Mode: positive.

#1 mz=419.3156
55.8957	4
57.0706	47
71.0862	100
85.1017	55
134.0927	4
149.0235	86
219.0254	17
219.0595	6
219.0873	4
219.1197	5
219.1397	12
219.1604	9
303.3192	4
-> C26H43O4+; most likely C26H42O4 as [M+H]+. No structure assigned. Likely class: Benzene and substituted derivatives. Estimated probability 0.96. It comes off at 3.8 min.
Peak assignments: 219.1604 C11H23O4+; 149.0235 C8H5O3+; 85.1017 C6H13+; 71.0862 C5H11+; 57.0706 C4H9+
Possible structures for C26H42O4 [M+H]+ (probability): Diisononyl phthalate, CC(C)CCCCCCOC(=O)c1ccccc1C(=O)OCCCCCCC(C)C, p=0.30; Bis(3,5,5-trimethylhexyl) phthalate, CC(CCOC(=O)c1ccccc1C(=O)OCCC(C)CC(C)(C)C)CC(C)(C)C, p=0.05; bis(2,4-dimethylheptyl) benzene-1,2-dicarboxylate, CCCC(C)CC(C)COC(=O)c1ccccc1C(=O)OCC(C)CC(C)CCC, p=0.03; not listed, p=0.62

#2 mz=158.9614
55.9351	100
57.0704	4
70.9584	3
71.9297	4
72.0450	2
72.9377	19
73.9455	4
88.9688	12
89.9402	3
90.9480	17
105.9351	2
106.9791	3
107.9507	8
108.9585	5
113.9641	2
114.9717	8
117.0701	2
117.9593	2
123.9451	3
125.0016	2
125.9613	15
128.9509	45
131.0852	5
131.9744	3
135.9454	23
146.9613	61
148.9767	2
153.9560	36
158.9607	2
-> Reads as inorganic or metal-containing ion. Estimated probability 0.80. It comes off at 3.4 min.

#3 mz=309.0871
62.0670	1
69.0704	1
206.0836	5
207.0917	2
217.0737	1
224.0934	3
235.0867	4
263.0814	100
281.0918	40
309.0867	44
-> [M+H]+ of C17H12N2O4, probably Flazin, O=C(O)c1cc2c([nH]c3ccccc32)c(-c2ccc(CO)o2)n1. Estimated probability 0.76. It comes off at 3.4 min.
Peak assignments: 309.0867 C17H13N2O4+ (precursor); 281.0918 C16H13N2O3+ (loss of CO); 263.0814 C16H11N2O2+ (loss of CH2O2)
Possible structures for C17H12N2O4 [M+H]+ (probability): Flazin, O=C(O)c1cc2c([nH]c3ccccc32)c(-c2ccc(CO)o2)n1, p=0.76; not listed, p=0.24

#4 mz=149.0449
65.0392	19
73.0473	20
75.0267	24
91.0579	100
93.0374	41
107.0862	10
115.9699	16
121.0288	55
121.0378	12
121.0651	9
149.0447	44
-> Tentative composition C5H9O5+. This scan alone may not settle the call. Much of the strong signal is not assigned to this ion. It comes off at 3.5 min.

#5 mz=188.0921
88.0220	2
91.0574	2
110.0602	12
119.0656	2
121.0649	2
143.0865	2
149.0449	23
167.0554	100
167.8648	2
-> Reads as siloxane background ion. Estimated probability 0.95. It comes off at 3.4 min.

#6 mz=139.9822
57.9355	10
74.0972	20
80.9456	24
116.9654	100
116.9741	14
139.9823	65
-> Reads as inorganic or metal-containing ion. Estimated probability 0.65. It comes off at 3.6 min.

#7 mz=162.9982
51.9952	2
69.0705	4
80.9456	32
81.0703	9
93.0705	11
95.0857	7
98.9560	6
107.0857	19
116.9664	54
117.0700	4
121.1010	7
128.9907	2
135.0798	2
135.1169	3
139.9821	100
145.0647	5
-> Reads as inorganic or metal-containing ion. This scan alone may not settle the call. Estimated probability 0.78. It comes off at 3.7 min.

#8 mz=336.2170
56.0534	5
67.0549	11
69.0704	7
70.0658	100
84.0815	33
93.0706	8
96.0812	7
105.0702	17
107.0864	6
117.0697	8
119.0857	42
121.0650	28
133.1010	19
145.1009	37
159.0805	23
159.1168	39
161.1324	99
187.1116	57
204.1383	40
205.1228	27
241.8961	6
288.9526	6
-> C19H30NO4+; most likely C19H29NO4 as [M+H]+. No structure assigned. Estimated probability 0.81. It comes off at 3.7 min.
Peak assignments: 205.1228 C13H17O2+ (loss of C6H13NO2); 204.1383 C13H18NO+ (loss of C6H12O3); 187.1116 C13H15O+ (loss of C6H15NO3); 161.1324 C12H17+ (loss of C7H13NO4); 159.1168 C12H15+ (loss of C7H15NO4); 159.0805 C11H11O+ (loss of C8H19NO3); 145.1009 C11H13+ (loss of C8H17NO4); 133.1010 C10H13+; 121.0650 C8H9O+; 119.0857 C9H11+; 117.0697 C9H9+; 107.0864 C8H11+; 105.0702 C8H9+; 96.0812 C6H10N+; 93.0706 C7H9+; 84.0815 C5H10N+; 70.0658 C4H8N+; 69.0704 C5H9+; 67.0549 C5H7+

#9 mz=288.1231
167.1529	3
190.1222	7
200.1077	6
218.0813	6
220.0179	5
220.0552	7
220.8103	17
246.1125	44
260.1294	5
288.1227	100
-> C16H18NO4+; most likely C16H17NO4 as [M+H]+. No structure assigned. Estimated probability 0.86. It comes off at 3.4 min.
Peak assignments: 288.1227 C16H18NO4+ (precursor); 260.1294 C15H18NO3+ (loss of CO); 246.1125 C14H16NO3+ (loss of C2H2O); 218.0813 C12H12NO3+ (loss of C4H6O); 200.1077 C13H14NO+ (loss of C3H4O3); 190.1222 C12H16NO+ (loss of C4H2O3)

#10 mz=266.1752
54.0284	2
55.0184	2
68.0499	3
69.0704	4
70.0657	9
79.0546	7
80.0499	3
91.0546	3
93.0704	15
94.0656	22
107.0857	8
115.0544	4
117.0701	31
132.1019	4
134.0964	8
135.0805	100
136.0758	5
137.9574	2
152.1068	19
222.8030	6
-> C15H24NO3+; most likely C15H23NO3 as [M+H]+. No structure assigned. Estimated probability 0.71. It comes off at 3.5 min.
Peak assignments: 152.1068 C9H14NO+ (loss of C6H10O2); 136.0758 C8H10NO+ (loss of C7H14O2); 135.0805 C9H11O+ (loss of C6H13NO2); 134.0964 C9H12N+ (loss of C6H12O3); 132.1019 C6H14NO2+ (loss of C9H10O); 117.0701 C9H9+ (loss of C6H15NO3); 115.0544 C9H7+ (loss of C6H17NO3); 107.0857 C8H11+ (loss of C7H13NO3); 94.0656 C6H8N+ (loss of C9H16O3); 93.0704 C7H9+ (loss of C8H15NO3); 79.0546 C6H7+ (loss of C9H17NO3); 70.0657 C4H8N+ (loss of C11H16O3)

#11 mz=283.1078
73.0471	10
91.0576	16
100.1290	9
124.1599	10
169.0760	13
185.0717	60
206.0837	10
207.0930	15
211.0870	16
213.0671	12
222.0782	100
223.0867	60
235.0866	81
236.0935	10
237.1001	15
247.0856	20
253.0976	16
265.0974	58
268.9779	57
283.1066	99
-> C16H15N2O3+; most likely C16H14N2O3 as [M+H]+. No structure assigned. Estimated probability 0.87. It comes off at 3.6 min.
Peak assignments: 283.1066 C16H15N2O3+ (precursor); 265.0974 C16H13N2O2+ (loss of H2O); 253.0976 C15H13N2O2+ (loss of CH2O); 235.0866 C15H11N2O+ (loss of CH4O2); 223.0867 C14H11N2O+ (loss of C2H4O2); 213.0671 C12H9N2O2+ (loss of C4H6O); 211.0870 C13H11N2O+ (loss of C3H4O2); 207.0930 C14H11N2+ (loss of C2H4O3); 206.0837 C14H10N2+•; 185.0717 C11H9N2O+ (loss of C5H6O2); 169.0760 C11H9N2+ (loss of C5H6O3)
Possible structures (probability): O=C(CO)CCC(=O)c1nccc2c1[nH]c1ccccc12 as [M+H]+ (in silico), p=0.13; 3,4,5-trihydroxy-1-(9H-pyrido[3,4-b]indol-1-yl)pentan-1-one, O=C(CC(O)C(O)CO)c1nccc2c1[nH]c1ccccc12 as [M+H-H2O]+, p=0.07; OCC(O)C1C=C(O)c2nccc3c4ccccc4n1c23 as [M+H]+ (in silico), p=0.03; not listed, p=0.77

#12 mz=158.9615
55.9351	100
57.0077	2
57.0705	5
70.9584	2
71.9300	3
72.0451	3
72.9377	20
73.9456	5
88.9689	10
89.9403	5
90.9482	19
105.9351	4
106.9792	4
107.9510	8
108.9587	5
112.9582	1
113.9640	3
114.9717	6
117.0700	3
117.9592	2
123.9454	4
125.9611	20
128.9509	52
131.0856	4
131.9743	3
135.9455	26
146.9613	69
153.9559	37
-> Reads as inorganic or metal-containing ion. Estimated probability 0.80. It comes off at 3.8 min.

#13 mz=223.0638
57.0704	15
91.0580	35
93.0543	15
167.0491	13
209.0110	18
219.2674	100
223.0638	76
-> Reads as siloxane background ion. This scan alone may not settle the call. Estimated probability 0.93. It comes off at 3.7 min.

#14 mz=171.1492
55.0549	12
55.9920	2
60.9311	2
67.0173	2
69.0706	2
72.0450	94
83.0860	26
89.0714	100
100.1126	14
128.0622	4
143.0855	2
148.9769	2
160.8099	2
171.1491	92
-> C9H19N2O+; most likely C9H18N2O as [M+H]+. No structure assigned. Estimated probability 0.89. It comes off at 3.5 min.
Peak assignments: 171.1491 C9H19N2O+ (precursor); 100.1126 C6H14N+ (loss of C3H5NO); 89.0714 C3H9N2O+ (loss of C6H10); 83.0860 C6H11+ (loss of C3H8N2O); 72.0450 C3H6NO+ (loss of C6H13N); 55.0549 C4H7+ (loss of C5H12N2O)
Possible structures for C9H18N2O [M+H]+ (probability): 3-Cyclohexyl-1,1-dimethylurea, CN(C)C(=O)NC1CCCCC1, p=0.28; not listed, p=0.72

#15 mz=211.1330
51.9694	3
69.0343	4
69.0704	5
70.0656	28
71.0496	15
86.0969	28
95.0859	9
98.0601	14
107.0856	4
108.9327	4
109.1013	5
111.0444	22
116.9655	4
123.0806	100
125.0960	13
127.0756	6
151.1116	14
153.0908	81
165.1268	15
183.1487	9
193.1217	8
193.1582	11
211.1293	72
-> Precursor loses CH2O2 to 165.1268, C2H4O2 to 151.1116. Fragments with one fitting formula: 151.1116 C10H15O+, 127.0756 C7H11O2+, 125.0960 C8H13O+, 123.0806 C8H11O+, 111.0444 C6H7O2+, 95.0859 C7H11+, 86.0969 C5H12N+, 71.0496 C4H7O+. Commonly read as 86.0969 (leucine or isoleucine immonium), though other structures fit. It comes off at 3.5 min.

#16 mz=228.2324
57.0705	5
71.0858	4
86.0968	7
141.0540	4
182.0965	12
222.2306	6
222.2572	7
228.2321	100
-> Tentative composition C14H30NO+. It comes off at 3.5 min.

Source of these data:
Organisms in the study include: Botrytis cinerea, Bacillus subtilis
Instrument: Q Exactive HF
Preparation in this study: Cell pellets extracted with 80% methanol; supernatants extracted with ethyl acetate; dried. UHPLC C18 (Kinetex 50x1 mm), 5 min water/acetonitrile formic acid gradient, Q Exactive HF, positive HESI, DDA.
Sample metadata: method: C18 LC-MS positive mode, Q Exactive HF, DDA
Title: Botrytis-Bacillus - Interaction
MassIVE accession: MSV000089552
